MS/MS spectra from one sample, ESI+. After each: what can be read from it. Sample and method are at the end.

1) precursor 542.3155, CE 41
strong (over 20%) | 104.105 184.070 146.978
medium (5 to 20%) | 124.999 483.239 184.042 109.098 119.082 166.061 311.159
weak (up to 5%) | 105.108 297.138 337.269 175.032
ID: Probably LPC 18:2, C26H50NO7P, as [M+Na]+. (p = 0.77). Elutes at 509 s.
Peaks: 337.269: C19H38NaO3+; 311.159: C13H28O6P+; 184.070: C9H12O4+•; 104.105: C5H14NO+

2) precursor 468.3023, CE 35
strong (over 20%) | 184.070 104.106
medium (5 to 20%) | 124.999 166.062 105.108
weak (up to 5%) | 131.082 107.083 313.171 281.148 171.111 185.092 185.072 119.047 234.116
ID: Tentative composition C22H47NO7P+. This scan alone may not settle the call. Elutes at 499 s.

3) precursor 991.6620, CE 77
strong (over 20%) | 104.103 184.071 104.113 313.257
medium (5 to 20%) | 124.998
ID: Tentative composition C48H101N2O14P2+. This ion alone may not settle the call. Some main peaks are unassigned, so the spectrum may be mixed. Elutes at 525 s.

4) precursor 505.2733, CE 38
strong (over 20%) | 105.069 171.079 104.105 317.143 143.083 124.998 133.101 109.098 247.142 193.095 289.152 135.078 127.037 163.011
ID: Fragments with one fitting formula: 105.069 C8H9+. Elutes at 514 s.

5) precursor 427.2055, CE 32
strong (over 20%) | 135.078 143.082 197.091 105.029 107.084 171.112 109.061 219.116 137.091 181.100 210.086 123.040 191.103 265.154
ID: Neutral losses: C6H10O5 to 265.154. Fragments with one fitting formula: 107.084 C8H11+. Elutes at 496 s.

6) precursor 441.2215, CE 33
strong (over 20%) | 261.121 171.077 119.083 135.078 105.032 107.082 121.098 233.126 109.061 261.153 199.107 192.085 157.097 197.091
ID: No annotation. Elutes at 520 s.

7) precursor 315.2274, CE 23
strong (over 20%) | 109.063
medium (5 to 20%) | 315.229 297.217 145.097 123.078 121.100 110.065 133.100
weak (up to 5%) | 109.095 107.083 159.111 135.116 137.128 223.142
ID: Tentative composition C21H31O2+. May be an in-source fragment. (p = 0.83). Elutes at 514 s.
Peaks: 315.229: precursor; 297.217: C21H29O+ (H2O lost); 133.100: C10H13+; 123.078: C8H11O+; 121.100: C9H13+; 109.063: C7H9O+

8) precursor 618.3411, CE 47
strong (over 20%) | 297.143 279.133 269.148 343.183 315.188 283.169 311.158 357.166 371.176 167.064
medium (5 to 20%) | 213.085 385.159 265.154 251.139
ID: Unknown. Elutes at 499 s.

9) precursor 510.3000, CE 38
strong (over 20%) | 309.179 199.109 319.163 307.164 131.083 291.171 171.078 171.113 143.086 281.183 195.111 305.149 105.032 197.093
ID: Not annotated. Elutes at 501 s.

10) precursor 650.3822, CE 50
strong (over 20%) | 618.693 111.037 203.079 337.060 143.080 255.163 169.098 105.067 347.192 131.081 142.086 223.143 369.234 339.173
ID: Fragments with one fitting formula: 143.080 C6H11N2O2+. Elutes at 523 s.

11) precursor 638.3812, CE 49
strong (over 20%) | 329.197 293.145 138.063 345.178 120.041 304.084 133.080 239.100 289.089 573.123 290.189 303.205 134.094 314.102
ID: Not annotated. Elutes at 522 s.

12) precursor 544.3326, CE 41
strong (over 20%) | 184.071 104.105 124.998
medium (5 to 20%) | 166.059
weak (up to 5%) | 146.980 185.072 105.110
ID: Probably LPC 20:4, C28H50NO7P, as [M+H]+. (p = 0.89). Elutes at 526 s.
Peaks: 184.071: C5H15NO4P+; 104.105: C5H14NO+

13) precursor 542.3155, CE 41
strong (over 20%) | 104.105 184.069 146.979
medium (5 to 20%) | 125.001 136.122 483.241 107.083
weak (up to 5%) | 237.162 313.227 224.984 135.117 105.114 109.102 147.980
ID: Composition C26H50NNaO7P+; not identified further. This ion alone may not settle the call. Some main peaks are unassigned, so the spectrum may be mixed. Elutes at 519 s.

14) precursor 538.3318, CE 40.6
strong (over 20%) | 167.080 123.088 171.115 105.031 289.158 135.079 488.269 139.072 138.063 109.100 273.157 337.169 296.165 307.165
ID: Fragments with one fitting formula: 171.115 C13H15+, 109.100 C8H13+. Elutes at 493 s.

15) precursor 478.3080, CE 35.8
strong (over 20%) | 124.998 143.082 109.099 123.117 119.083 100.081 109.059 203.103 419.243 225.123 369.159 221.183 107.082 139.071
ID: Unknown. Elutes at 509 s.

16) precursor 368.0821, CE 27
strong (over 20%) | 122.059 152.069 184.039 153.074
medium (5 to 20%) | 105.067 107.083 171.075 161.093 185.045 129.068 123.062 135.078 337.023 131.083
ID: Fragments with one fitting formula: 171.075 C7H11N2O3+, 129.068 C10H9+. Elutes at 517 s.

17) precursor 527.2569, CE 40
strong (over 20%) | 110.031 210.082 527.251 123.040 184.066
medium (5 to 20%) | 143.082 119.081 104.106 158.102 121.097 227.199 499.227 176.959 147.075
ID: Fragments with one fitting formula: 147.075 C5H11N2O3+, 104.106 C5H14NO+. Commonly read as 104.106 (choline), though other structures fit. Elutes at 506 s.

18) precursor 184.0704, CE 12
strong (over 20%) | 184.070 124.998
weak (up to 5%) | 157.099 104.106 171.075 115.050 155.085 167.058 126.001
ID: Neutral losses: C3H9N to 124.998. Candidate ion formulas, none certain: C7H10N3O3+, score 0.46. Elutes at 522 s.

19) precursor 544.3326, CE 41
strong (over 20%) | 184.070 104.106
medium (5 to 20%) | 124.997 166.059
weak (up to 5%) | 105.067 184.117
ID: Tentative composition C28H51NO7P+. This scan alone may not settle the call. Elutes at 514 s.

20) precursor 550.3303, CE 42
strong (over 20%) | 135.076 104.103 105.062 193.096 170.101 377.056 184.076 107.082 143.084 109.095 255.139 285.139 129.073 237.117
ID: Fragments with one fitting formula: 143.084 C11H11+. Elutes at 514 s.

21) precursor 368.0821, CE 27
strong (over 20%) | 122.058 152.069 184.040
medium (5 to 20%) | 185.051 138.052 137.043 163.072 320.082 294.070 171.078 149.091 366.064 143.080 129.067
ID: Composition C16H16F2N3O3S+; not identified further. (p = 0.95). Elutes at 494 s.
Peaks: 320.082: C15H12F2N3O3+ (CH4S lost); 185.051: C8H7F2N2O+; 184.040: C8H7FNO3+; 171.078: C12H11O+; 152.069: C8H10NO2+; 143.080: C6H11N2O2+; 137.043: C5H10FOS+

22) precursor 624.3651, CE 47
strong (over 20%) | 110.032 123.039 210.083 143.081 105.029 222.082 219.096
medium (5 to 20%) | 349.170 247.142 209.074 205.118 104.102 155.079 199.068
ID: No confident match or formula. Elutes at 506 s.

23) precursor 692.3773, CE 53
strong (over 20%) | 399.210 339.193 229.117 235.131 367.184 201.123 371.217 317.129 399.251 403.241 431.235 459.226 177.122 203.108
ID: Not annotated. Elutes at 509 s.

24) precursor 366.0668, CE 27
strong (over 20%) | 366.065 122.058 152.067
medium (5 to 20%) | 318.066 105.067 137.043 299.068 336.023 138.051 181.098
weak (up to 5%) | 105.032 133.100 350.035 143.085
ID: Fragments with one fitting formula: 143.085 C11H11+, 133.100 C10H13+. Elutes at 494 s.

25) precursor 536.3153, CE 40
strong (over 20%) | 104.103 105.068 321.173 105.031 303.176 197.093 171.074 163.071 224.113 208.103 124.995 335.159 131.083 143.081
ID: Fragments with one fitting formula: 171.074 C7H11N2O3+, 105.068 C8H9+. Elutes at 514 s.

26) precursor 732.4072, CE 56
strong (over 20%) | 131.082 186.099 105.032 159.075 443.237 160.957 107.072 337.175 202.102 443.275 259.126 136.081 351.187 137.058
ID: Fragments with one fitting formula: 159.075 C6H11N2O3+. Elutes at 523 s.

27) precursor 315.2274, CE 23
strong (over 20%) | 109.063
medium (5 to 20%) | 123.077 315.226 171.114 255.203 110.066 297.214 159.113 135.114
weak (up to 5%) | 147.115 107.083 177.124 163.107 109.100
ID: [M+H]+ of C21H30O2; a weak lead is progesterone, CC(=O)C1CCC2C3CCC4=CC(=O)CCC4(C)C3CCC12C or something close to it. This scan alone may not settle the call. (p = 0.67). Elutes at 501 s.
Peaks: 315.226: precursor; 147.115: C11H15+; 109.063: C7H9O+
Structure candidates for C21H30O2 [M+H]+, most likely first: 47% progesterone, CC(=O)C1CCC2C3CCC4=CC(=O)CCC4(C)C3CCC12C; 14% CC(=O)C1CCC2C1CCC1(C)C2CCC2=CC(=O)CCC21C; 9% C=C1CCC(O)CC1=CC=C1CCCC2(C)C(C(C)=O)CCC12; 5% CC(C)C12CCC3C(CCC4=CC(=O)CCC43C)C1CCC2=O; 3% CC(=O)C1CCC2C3CCC4=CCC(=O)CC4(C)C3CCC12C; 22% not listed

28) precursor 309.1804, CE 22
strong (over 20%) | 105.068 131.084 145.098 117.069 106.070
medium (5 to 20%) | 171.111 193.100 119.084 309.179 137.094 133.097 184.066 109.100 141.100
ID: Fragments with one fitting formula: 131.084 C10H11+, 119.084 C9H11+, 117.069 C9H9+, 109.100 C8H13+. Elutes at 506 s.

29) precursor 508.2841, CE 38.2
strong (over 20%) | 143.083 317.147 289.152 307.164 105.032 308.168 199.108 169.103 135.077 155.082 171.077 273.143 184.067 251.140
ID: No annotation. Elutes at 496 s.

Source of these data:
Organism or sample type: Homo sapiens
Instrument: Agilent 6550 QTOF
Material: follicular fluid
Clinical group: unexplained infertility
Method: RPLC positive mode
Sample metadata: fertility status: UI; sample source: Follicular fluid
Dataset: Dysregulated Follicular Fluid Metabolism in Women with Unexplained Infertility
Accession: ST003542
